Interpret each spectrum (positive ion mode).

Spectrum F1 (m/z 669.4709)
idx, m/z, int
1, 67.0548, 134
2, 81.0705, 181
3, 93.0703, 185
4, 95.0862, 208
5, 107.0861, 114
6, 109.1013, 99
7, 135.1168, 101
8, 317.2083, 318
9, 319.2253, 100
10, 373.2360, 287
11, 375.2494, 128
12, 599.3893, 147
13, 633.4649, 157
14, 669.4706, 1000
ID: Fragments with one fitting formula: 135.1168 C10H15+, 109.1013 C8H13+, 107.0861 C8H11+, 95.0862 C7H11+, 93.0703 C7H9+, 81.0705 C6H9+, 67.0548 C5H7+. Formula: undetermined. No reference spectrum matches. Retention time: 7.7 min.

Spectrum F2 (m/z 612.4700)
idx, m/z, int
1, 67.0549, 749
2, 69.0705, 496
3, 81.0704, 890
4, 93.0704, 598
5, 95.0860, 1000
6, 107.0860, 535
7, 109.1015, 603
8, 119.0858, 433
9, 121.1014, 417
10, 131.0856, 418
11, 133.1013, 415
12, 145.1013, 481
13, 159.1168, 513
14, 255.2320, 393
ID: Ion formula C39H63O5+; adduct and structure open. The selected precursor is its M+1 isotope peak. Estimated probability 0.96. Retention time: 7.7 min.

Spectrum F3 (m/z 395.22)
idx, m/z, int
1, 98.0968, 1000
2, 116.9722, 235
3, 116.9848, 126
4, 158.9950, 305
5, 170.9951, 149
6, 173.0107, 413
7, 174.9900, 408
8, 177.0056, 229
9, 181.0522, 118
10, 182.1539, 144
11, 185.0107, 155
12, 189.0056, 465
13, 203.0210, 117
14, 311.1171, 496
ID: Fragments with one fitting formula: 98.0968 C6H12N+. Formula: undetermined. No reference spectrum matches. Retention time: 7.7 min.

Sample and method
Species: Euphorbiaceae
Mass spectrometer: Q-Exactive Plus
Preparation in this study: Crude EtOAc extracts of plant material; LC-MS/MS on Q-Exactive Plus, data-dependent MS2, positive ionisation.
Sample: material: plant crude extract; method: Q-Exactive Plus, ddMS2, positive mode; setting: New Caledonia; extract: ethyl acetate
Study: New Caledonian Euphorbiaceae part2
Repository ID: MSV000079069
